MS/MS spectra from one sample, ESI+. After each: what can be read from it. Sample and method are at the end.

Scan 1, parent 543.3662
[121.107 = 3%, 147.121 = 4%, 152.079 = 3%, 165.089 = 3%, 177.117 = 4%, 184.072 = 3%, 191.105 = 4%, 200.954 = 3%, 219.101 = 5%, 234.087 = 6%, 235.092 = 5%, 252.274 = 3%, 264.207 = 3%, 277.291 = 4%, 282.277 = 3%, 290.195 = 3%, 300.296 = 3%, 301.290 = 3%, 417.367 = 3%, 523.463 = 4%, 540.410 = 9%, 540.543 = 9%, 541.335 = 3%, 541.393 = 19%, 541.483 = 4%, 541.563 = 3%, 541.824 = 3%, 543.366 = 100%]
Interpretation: Tentative composition C31H52NaO6+. This scan alone may not settle the call. tR 11.9 min.

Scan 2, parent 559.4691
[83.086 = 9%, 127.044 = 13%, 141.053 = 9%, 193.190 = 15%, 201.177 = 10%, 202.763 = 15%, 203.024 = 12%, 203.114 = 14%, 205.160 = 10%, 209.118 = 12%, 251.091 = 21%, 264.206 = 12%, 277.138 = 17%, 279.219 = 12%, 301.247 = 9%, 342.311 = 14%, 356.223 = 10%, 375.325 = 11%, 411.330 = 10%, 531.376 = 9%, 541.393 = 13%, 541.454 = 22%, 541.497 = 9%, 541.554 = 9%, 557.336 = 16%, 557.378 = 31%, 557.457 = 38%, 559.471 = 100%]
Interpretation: Tentative composition C36H63O4+. This scan alone may not settle the call. tR 11.3 min.

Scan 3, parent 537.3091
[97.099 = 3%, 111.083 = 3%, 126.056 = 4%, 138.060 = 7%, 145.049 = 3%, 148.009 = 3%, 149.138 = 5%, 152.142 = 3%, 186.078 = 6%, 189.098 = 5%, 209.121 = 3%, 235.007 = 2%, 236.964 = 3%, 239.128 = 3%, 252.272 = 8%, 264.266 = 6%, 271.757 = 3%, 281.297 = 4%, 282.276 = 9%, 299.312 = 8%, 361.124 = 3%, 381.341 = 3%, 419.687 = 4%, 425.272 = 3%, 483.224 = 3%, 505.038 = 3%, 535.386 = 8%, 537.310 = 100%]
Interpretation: By mass alone: 149.138 C5H17N4O+, 126.056 C6H8NO2+, 97.099 C7H13+. tR 11.4 min.

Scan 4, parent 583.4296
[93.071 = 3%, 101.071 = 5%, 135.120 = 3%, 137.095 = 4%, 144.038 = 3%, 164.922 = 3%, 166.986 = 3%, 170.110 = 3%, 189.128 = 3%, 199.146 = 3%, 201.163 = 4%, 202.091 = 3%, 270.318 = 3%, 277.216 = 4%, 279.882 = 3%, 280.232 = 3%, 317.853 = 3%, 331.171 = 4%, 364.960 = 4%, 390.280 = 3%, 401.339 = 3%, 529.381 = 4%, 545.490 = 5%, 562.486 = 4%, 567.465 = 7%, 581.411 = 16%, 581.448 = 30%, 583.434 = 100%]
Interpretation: By mass alone: 101.071 C4H9N2O+, 93.071 C7H9+. tR 12.3 min.

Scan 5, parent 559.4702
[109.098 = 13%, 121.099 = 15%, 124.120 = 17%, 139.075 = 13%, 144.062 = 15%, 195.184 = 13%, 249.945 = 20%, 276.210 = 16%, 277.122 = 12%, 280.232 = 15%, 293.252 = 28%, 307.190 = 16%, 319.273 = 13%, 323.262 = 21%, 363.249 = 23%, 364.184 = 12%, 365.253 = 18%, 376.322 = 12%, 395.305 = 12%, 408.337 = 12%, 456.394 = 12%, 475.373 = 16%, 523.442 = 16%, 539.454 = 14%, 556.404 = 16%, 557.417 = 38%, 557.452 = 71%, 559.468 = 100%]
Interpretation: Tentative composition C36H63O4+. This scan alone may not settle the call. tR 12.3 min.

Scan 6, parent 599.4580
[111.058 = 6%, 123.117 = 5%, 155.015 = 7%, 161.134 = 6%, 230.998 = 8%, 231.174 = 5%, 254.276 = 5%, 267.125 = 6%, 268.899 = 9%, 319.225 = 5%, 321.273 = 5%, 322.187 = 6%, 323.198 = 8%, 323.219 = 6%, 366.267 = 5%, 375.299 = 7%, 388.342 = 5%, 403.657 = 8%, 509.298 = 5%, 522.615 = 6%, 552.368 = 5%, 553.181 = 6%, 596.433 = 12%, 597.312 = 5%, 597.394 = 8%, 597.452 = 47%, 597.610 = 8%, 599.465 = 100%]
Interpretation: Tentative composition C36H64NaO5+. This ion alone may not settle the call. tR 12.0 min.

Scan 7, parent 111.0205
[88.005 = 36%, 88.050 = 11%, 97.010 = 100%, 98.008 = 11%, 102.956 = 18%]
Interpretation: Tentative composition C2H8O3P+. Some main peaks are unassigned, so the spectrum may be mixed. tR 12.1 min.

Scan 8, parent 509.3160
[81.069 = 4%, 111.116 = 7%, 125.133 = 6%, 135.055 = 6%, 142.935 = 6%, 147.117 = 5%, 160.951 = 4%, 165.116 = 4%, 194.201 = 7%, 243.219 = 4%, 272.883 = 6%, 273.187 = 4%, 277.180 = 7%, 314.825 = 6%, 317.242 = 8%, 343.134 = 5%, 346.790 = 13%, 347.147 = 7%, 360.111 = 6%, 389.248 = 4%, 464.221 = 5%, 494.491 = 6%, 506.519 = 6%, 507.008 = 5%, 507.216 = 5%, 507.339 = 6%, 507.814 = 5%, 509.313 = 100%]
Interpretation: By mass alone: 125.133 C9H17+, 111.116 C8H15+. tR 12.0 min.

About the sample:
Sample origin: Mus musculus
MS platform: maXis
Study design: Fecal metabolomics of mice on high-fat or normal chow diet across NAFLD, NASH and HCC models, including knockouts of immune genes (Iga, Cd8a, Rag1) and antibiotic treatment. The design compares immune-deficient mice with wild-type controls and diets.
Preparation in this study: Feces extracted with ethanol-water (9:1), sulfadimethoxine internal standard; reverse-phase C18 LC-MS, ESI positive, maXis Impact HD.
Treatment: high-fat diet
Method: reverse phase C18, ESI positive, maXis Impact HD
Extract: ethanol-water (9:1)
Health: NASH, obesity, ABX
Material: feces
Time: 6 months
Antibiotics: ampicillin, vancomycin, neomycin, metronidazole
Strain: C57Bl/6
Data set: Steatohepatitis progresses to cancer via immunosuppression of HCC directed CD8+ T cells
